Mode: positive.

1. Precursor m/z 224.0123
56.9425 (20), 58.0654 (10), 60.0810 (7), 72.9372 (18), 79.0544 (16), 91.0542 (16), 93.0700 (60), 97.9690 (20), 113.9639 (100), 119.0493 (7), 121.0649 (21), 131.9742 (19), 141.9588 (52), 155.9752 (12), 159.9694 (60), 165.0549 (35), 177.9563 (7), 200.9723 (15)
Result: Reads as inorganic or metal-containing ion. (p = 0.80). Eluted at 8.4 min.

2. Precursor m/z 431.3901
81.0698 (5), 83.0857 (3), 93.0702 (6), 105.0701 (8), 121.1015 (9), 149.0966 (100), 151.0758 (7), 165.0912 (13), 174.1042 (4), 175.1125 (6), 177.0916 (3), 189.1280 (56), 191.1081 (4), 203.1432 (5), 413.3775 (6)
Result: Best ion formula, uncertain: C29H51O2+. A better scan would help confirm this. (p = 0.78). Eluted at 8.7 min.
Fragment ions: 81.0698 C6H9+; 93.0702 C7H9+; 105.0701 C8H9+; 121.1015 C9H13+; 149.0966 C10H13O+; 151.0758 C9H11O2+; 165.0912 C10H13O2+; 189.1280 C13H17O+; 203.1432 C14H19O+; 413.3775 C29H49O+
Chance of each structure for C29H50O2 [M+H]+: alpha-Tocopherol, Cc1c(C)c2c(c(C)c1O)CCC(C)(CCCC(C)CCCC(C)CCCC(C)C)O2, p=0.08; Cc1c(C)c2c(c(C)c1O)CC(C)(CCCC(C)CCCC(C)CCCC(C)C)OC2, p=0.04; COc1cc2c(c(C)c1C)OC(C)(CCCC(C)CCCC(C)CCCC(C)C)CC2, p=0.03; not listed, p=0.85

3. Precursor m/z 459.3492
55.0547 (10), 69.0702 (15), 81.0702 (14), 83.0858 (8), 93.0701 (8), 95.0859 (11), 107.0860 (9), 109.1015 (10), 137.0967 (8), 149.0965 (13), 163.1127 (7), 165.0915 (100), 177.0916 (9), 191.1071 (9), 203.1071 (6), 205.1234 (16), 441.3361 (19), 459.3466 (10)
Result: Ion C29H47O4+, likely [M+H]+ of C29H46O4; structure open. Class: Prenol lipids. (p = 0.72). Eluted at 8.6 min.
Fragment ions: 55.0547 C4H7+; 69.0702 C5H9+; 81.0702 C6H9+; 83.0858 C6H11+; 93.0701 C7H9+; 95.0859 C7H11+; 107.0860 C8H11+; 109.1015 C8H13+; 137.0967 C9H13O+; 149.0965 C10H13O+; 165.0915 C10H13O2+; 177.0916 C11H13O2+; 191.1071 C12H15O2+; 203.1071 C13H15O2+; 441.3361 C29H45O3+; 459.3466 precursor
Chance of each structure for C29H46O4 [M+H]+: CC(=CCCC(C)CCCC(C)CCCC1(C)CCc2c(C)c(O)c(C)c(C)c2O1)C(=O)O (in silico), p=0.14; Cc1c(C)c2c(c(C=O)c1O)CCC(C)(C(=O)CCC(C)CCCC(C)CCCC(C)C)O2, p=0.10; not listed, p=0.76

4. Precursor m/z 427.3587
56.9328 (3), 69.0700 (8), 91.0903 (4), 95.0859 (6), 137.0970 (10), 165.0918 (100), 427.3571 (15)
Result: By mass alone: 95.0859 C7H11+, 69.0700 C5H9+. Eluted at 8.6 min.

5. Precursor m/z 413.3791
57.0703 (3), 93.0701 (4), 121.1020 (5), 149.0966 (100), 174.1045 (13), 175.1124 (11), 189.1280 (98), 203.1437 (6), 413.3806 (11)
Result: [M+H-H2O]+ of C29H50O2; a weak lead is alpha-Tocopherol, Cc1c(C)c2c(c(C)c1O)CCC(C)(CCCC(C)CCCC(C)CCCC(C)C)O2 or something close to it. (p = 0.61). Eluted at 8.6 min.
Fragment ions: 149.0966 C10H13O+; 174.1045 C12H14O+•; 175.1124 C12H15O+; 189.1280 C13H17O+; 203.1437 C14H19O+; 413.3806 precursor
Chance of each structure: alpha-Tocopherol, Cc1c(C)c2c(c(C)c1O)CCC(C)(CCCC(C)CCCC(C)CCCC(C)C)O2 as [M+H-H2O]+, p=0.61; 2,5,7,8-tetramethyl-2-(4,8,12-trimethyltridecyl)chromene, Cc1cc(C)c2c(c1C)OC(C)(CCCC(C)CCCC(C)CCCC(C)C)C=C2 as [M+H]+ (in silico), p=0.04; 2-hexadecyl-2,5,7,8-tetramethyl-3,4-dihydrochromen-6-ol, CCCCCCCCCCCCCCCCC1(C)CCc2c(C)c(O)c(C)c(C)c2O1 as [M+H-H2O]+, p=0.03; Cc1cc(C)c2c(c1C)OC(C)(CCCC(C)CCCC(C)CCCC(C)C)C(O)C2 as [M+H-H2O]+, p=0.03; Cc1c(C)c2c(c(C)c1O)CC(C)(CCCC(C)CCCC(C)CCCC(C)C)OC2 as [M+H-H2O]+, p=0.03; not listed, p=0.26

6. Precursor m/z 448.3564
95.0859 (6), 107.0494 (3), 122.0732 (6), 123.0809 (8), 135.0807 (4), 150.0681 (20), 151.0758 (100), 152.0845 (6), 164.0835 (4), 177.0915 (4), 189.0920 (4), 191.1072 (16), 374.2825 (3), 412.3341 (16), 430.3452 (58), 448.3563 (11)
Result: Neutral losses: H2O to 430.3452, 2 H2O to 412.3341. By mass alone: 151.0758 C9H11O2+, 123.0809 C8H11O+, 95.0859 C7H11+. Eluted at 8.5 min.

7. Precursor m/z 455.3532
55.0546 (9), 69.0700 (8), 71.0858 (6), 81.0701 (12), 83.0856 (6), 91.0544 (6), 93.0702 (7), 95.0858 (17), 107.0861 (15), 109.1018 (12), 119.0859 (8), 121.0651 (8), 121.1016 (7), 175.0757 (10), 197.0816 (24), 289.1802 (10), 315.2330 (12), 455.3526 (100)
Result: Composition C30H47O3+; not identified further. (p = 1.00). Eluted at 8.5 min.
Fragment ions: 55.0546 C4H7+; 69.0700 C5H9+; 71.0858 C5H11+; 81.0701 C6H9+; 83.0856 C6H11+; 91.0544 C7H7+; 93.0702 C7H9+; 95.0858 C7H11+; 107.0861 C8H11+; 109.1018 C8H13+; 119.0859 C9H11+; 121.0651 C8H9O+; 121.1016 C9H13+; 175.0757 C11H11O2+; 289.1802 C18H25O3+; 315.2330 C21H31O2+; 455.3526 precursor

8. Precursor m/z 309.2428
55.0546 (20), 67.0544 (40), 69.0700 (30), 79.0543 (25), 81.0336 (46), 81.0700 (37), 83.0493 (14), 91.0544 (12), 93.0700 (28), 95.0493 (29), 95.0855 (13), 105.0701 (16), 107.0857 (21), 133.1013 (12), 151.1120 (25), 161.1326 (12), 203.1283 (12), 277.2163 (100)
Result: A weak lead: FA 18:3;O methyl ester, C19H32O3, [M+H]+. (p = 0.63). Eluted at 8.4 min.
Fragment ions: 55.0546 C4H7+; 67.0544 C5H7+; 69.0700 C5H9+; 79.0543 C6H7+; 81.0336 C5H5O+; 81.0700 C6H9+; 83.0493 C5H7O+; 91.0544 C7H7+; 93.0700 C7H9+; 95.0493 C6H7O+; 95.0855 C7H11+; 105.0701 C8H9+; 107.0857 C8H11+; 133.1013 C10H13+; 151.1120 C10H15O+; 161.1326 C12H17+; 277.2163 C18H29O2+

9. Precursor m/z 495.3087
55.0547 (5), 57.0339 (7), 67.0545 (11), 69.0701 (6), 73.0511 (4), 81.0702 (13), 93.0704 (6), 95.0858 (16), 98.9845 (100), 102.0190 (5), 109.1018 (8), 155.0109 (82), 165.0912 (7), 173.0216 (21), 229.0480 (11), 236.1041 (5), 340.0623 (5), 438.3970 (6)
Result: Ion C24H48O8P+, likely [M+H]+ of C24H47O8P; structure open. Class: Glycerophospholipids. (p = 0.97). Eluted at 8.7 min.
Fragment ions: 55.0547 C4H7+; 57.0339 C3H5O+; 67.0545 C5H7+; 69.0701 C5H9+; 81.0702 C6H9+; 93.0704 C7H9+; 95.0858 C7H11+; 98.9845 H4O4P+; 109.1018 C8H13+; 155.0109 C3H8O5P+; 165.0912 C10H13O2+; 173.0216 C3H10O6P+; 229.0480 C6H14O7P+

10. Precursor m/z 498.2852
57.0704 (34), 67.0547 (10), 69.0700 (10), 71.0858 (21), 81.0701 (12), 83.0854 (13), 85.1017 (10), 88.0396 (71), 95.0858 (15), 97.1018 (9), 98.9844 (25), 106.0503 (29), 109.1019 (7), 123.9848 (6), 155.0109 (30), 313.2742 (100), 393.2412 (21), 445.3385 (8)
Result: A weak lead: LPS 16:0, C22H44NO9P, [M+H]+. (p = 0.60). Eluted at 8.5 min.
Fragment ions: 57.0704 C4H9+; 67.0547 C5H7+; 69.0700 C5H9+; 71.0858 C5H11+; 81.0701 C6H9+; 83.0854 C6H11+; 85.1017 C6H13+; 88.0396 C3H6NO2+; 95.0858 C7H11+; 97.1018 C7H13+; 98.9844 H4O4P+; 106.0503 C3H8NO3+; 109.1019 C8H13+; 155.0109 C3H8O5P+; 313.2742 C19H37O3+; 393.2412 C19H38O6P+

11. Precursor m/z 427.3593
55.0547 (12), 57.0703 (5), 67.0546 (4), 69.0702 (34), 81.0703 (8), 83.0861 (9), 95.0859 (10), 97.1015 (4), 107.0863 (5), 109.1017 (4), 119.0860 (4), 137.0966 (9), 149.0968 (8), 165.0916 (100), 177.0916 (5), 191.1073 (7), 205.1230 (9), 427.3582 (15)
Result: Ion C29H47O2+, likely [M+H]+ of C29H46O2; structure open. (p = 0.85). Eluted at 8.8 min.
Fragment ions: 55.0547 C4H7+; 57.0703 C4H9+; 67.0546 C5H7+; 69.0702 C5H9+; 81.0703 C6H9+; 83.0861 C6H11+; 95.0859 C7H11+; 97.1015 C7H13+; 107.0863 C8H11+; 109.1017 C8H13+; 119.0860 C9H11+; 137.0966 C9H13O+; 149.0968 C10H13O+; 165.0916 C10H13O2+; 177.0916 C11H13O2+; 191.1073 C12H15O2+; 205.1230 C13H17O2+; 427.3582 precursor
Chance of each structure for C29H46O2 [M+H]+: CC(C)=CCCC(C)=CCCC(C)CCCC1(C)CCc2c(C)c(O)c(C)c(C)c2O1, p=0.49; not listed, p=0.51

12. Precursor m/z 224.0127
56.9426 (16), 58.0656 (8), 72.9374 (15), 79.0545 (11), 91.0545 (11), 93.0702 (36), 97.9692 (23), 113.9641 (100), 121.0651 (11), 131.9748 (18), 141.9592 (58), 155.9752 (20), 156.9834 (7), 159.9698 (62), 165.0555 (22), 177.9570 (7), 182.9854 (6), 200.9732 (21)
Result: Reads as inorganic or metal-containing ion. (p = 0.80). Eluted at 8.8 min.

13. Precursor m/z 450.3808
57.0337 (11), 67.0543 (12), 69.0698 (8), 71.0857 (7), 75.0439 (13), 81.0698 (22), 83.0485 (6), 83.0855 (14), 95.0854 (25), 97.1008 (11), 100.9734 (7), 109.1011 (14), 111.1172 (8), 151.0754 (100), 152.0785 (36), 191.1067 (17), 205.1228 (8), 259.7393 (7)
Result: Best ion formula, uncertain: C24H52NO6+. A better scan would help confirm this. (p = 0.74). Eluted at 8.4 min.
Fragment ions: 57.0337 C3H5O+; 67.0543 C5H7+; 69.0698 C5H9+; 71.0857 C5H11+; 75.0439 C3H7O2+; 81.0698 C6H9+; 83.0485 C5H7O+; 83.0855 C6H11+; 95.0854 C7H11+; 97.1008 C7H13+; 109.1011 C8H13+; 111.1172 C8H15+; 151.0754 C9H11O2+; 191.1067 C12H15O2+; 205.1228 C13H17O2+

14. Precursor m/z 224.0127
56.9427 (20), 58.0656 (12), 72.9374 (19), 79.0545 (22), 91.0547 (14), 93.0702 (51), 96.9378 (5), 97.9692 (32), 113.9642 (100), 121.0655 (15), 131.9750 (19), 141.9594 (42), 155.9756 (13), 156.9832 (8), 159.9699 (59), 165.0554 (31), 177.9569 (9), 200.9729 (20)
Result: Reads as inorganic or metal-containing ion. (p = 0.80). Eluted at 8.6 min.

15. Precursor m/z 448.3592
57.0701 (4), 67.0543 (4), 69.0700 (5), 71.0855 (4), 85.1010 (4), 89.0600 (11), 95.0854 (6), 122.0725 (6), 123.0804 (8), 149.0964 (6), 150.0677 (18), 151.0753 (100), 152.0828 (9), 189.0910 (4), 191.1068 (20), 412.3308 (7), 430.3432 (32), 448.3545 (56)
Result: By mass alone: 149.0964 C10H13O+, 123.0804 C8H11O+, 95.0854 C7H11+, 89.0600 C4H9O2+, 69.0700 C5H9+. Eluted at 8.4 min.

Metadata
Source: Mus musculus
Acquired on: Q Exactive
Dataset: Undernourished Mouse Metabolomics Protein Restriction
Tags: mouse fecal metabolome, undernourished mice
